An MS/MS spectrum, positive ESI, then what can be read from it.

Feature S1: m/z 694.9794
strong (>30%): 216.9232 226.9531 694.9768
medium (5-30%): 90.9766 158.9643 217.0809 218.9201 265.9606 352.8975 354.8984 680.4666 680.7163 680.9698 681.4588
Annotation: Reads as inorganic or metal-containing ion. Estimated probability 0.80. Retention time: 11.8 min.

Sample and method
Species: Homo sapiens
Acquired on: impact
Sample metadata: method: C18 RP-UHPLC, positive mode, Bruker Maxis Impact; run type: standard
Project: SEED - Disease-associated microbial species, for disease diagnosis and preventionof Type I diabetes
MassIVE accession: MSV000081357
